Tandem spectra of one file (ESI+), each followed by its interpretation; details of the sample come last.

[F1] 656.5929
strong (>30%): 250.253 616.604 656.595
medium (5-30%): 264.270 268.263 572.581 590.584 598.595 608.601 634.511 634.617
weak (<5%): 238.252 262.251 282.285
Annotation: A weak lead: Cer 41:2;O2, C41H79NO3, [M+Na]+. This ion alone may not settle the call. (p = 0.92). RT 8.3 min.
Peak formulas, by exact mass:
  250.253 = C17H32N+
  262.251 = C16H33NNa+
  264.270 = C18H34N+
  268.263 = C17H34NO+
  572.581 = C39H74NO+ (C2H5NaO2 lost)
  590.584 = C37H77NNaO2+ (C4H2O lost)
  608.601 = C39H78NO3+ (C2HNa lost)
  656.595 = C41H79NNaO3+ precursor

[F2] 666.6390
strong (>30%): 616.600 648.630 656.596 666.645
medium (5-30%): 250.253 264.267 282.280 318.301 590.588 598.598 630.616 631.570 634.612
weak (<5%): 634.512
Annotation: Composition C42H84NO4+; not identified further. A better scan would help confirm this. RT 8.3 min.

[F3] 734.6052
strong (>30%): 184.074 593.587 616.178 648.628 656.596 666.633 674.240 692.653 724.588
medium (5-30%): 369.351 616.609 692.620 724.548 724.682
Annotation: Ion formula probably C41H85NO7P+. RT 8.3 min.

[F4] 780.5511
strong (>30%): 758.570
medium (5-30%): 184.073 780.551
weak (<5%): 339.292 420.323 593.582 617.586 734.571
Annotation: Ion formula probably C42H80NNaO8P+. A better scan would help confirm this. Some main peaks are unassigned, so the spectrum may be mixed. RT 8.3 min.

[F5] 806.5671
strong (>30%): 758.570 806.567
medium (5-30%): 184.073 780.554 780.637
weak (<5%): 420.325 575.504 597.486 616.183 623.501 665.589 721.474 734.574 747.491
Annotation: Ion formula probably C46H81NO8P+. A better scan would help confirm this. (p = 0.69). RT 8.3 min.
Peak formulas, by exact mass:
  780.554 = C44H79NO8P+ (C2H2 lost)
  806.567 = C46H81NO8P+ precursor

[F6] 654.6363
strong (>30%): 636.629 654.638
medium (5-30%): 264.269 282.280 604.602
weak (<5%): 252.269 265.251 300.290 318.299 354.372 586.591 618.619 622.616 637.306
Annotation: Likely the lipid Cer 41:0;O3 (C41H83NO4, [M+H]+). (p = 0.73). RT 8.5 min.
Peak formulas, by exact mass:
  252.269 = C17H34N+
  264.269 = C18H34N+
  282.280 = C18H36NO+
  300.290 = C18H38NO2+
  318.299 = C18H40NO3+
  354.372 = C23H48NO+
  586.591 = C40H76NO+ (CH8O3 lost)
  604.602 = C40H78NO2+ (CH6O2 lost)
  618.619 = C41H80NO2+ (2 H2O lost)
  622.616 = C40H80NO3+ (CH4O lost)
  636.629 = C41H82NO3+ (H2O lost)
  654.638 = C41H84NO4+ precursor

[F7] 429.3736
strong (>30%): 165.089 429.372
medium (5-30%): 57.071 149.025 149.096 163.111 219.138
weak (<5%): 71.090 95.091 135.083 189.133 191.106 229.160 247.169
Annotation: Composition C29H49O2+; not identified further. RT 8.5 min.

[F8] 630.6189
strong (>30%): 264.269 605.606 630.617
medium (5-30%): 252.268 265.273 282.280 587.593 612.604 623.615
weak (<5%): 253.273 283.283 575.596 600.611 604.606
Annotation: Composition C42H80NO2+; not identified further. A better scan would help confirm this. RT 8.5 min.

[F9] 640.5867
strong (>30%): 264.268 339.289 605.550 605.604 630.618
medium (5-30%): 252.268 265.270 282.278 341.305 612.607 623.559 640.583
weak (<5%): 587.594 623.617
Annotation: Composition C39H78NO5+; not identified further. (p = 1.00). RT 8.5 min.
Peak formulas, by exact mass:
  252.268 = C17H34N+
  264.268 = C18H34N+
  282.278 = C18H36NO+
  339.289 = C21H39O3+
  341.305 = C21H41O3+
  605.550 = C39H73O4+ (H2O + NH3 lost)
  623.559 = C39H75O5+ (NH3 lost)
  640.583 = C39H78NO5+ precursor

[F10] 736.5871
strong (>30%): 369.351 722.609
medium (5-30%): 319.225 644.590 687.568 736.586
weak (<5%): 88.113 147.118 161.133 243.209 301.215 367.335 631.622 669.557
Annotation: A weak lead: CE 20:5;O3, C47H74O5, [M+NH4]+. (p = 0.68). RT 8.5 min.
Peak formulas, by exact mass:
  301.215 = C20H29O2+
  319.225 = C20H31O3+
  369.351 = C27H45+
  644.590 = C46H76O+•
  736.586 = C47H78NO5+ precursor

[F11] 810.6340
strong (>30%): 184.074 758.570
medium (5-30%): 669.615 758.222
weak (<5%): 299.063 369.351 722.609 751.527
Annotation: Ion formula probably C47H89NO7P+. RT 8.6 min.

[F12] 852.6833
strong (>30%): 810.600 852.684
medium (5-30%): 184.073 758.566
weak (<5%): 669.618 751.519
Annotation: Ion formula probably C50H95NO7P+. A better scan would help confirm this. RT 8.6 min.

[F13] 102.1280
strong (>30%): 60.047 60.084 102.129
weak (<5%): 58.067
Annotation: Ion formula probably C6H16N+. Some main peaks are unassigned, so the spectrum may be mixed. RT 8.6 min.

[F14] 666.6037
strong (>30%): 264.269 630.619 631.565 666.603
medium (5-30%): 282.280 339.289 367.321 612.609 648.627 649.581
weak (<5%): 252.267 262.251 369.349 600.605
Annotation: Composition C41H80NO5+; not identified further. (p = 0.99). RT 8.6 min.
Peak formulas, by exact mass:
  264.269 = C18H34N+
  282.280 = C18H36NO+
  339.289 = C21H39O3+
  367.321 = C23H43O3+
  631.565 = C41H75O4+ (H2O + NH3 lost)
  649.581 = C41H77O5+ (NH3 lost)
  666.603 = C41H80NO5+ precursor

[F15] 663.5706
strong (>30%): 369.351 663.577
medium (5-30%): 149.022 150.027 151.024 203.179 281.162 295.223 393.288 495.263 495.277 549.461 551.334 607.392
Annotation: Ion formula probably C45H75O3+. RT 8.6 min.

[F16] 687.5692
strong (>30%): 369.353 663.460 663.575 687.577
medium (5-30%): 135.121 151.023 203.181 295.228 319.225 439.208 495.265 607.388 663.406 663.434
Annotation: Ion formula probably C47H75O3+. A better scan would help confirm this. RT 8.6 min.

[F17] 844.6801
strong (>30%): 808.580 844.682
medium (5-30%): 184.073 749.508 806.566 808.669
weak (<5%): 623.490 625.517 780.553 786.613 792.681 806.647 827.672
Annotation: Ion formula probably C48H95NO8P+. Some main peaks are unassigned, so the spectrum may be mixed. RT 8.6 min.

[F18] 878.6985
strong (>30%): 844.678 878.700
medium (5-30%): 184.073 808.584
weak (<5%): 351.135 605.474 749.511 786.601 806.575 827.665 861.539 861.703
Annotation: Likely the lipid PC O-44:5 (C52H96NO7P, [M+H]+). A better scan would help confirm this. (p = 0.76). RT 8.6 min.
Peak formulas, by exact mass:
  844.678 = C52H93O6P+•
  878.700 = C52H97NO7P+ precursor

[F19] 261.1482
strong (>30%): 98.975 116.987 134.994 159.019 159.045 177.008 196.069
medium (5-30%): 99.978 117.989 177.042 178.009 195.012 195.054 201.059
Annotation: Composition C16H21O3+; not identified further. This ion alone may not settle the call. Some main peaks are unassigned, so the spectrum may be mixed. RT 8.7 min.

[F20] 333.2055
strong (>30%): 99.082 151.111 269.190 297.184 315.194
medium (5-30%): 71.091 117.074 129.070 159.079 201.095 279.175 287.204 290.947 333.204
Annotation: Ion formula probably C20H29O4+. This spectrum alone may not be enough to confirm it. RT 8.7 min.

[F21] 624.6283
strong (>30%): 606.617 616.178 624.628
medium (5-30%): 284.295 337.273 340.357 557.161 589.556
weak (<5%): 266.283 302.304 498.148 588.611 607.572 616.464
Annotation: Likely formula C40H81NO3 ([M+H]+, ion C40H82NO3+). RT 8.7 min.

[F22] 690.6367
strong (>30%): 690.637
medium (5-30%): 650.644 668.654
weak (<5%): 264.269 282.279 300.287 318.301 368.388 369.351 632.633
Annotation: Reads as inorganic or metal-containing ion. (p = 0.80). RT 8.7 min.

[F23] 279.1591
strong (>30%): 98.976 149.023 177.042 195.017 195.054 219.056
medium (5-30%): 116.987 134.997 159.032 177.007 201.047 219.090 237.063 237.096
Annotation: Likely formula C16H22O4 ([M+H]+, ion C16H23O4+). Some main peaks are unassigned, so the spectrum may be mixed. RT 8.7 min.

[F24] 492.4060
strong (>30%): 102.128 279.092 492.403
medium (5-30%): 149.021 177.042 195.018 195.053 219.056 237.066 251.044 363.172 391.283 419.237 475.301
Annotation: Ion formula probably C30H54NO4+. A better scan would help confirm this. Some main peaks are unassigned, so the spectrum may be mixed. RT 8.7 min.

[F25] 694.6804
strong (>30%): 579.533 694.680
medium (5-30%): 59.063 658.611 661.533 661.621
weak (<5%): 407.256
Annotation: Reads as inorganic or metal-containing ion. (p = 0.80). RT 8.8 min.

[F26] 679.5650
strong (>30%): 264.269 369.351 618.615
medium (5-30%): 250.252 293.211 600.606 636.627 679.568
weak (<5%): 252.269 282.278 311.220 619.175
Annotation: Ion formula probably C45H75O4+. A better scan would help confirm this. Some main peaks are unassigned, so the spectrum may be mixed. RT 8.8 min.

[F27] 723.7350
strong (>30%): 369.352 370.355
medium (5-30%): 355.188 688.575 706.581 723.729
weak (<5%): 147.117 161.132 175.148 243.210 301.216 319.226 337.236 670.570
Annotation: Ranked ion formulas (unconfirmed): C46H95N2O3+ 0.46. RT 8.8 min.

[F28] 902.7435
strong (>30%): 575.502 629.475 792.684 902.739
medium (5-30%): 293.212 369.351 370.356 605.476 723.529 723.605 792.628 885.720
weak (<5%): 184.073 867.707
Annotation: Mass differences fit NH3 to 885.720. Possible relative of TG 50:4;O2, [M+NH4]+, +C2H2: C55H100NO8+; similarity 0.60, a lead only. RT 8.8 min.

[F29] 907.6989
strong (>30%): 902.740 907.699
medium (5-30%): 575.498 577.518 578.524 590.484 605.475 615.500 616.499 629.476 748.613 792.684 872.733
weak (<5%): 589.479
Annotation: Ion formula probably C55H96NaO8+. This ion alone may not settle the call. RT 8.8 min.

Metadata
Source: Mus musculus
Time: 10 months
Material: plasma
Treatment: maternal Western high-fat diet, no BPA
Project: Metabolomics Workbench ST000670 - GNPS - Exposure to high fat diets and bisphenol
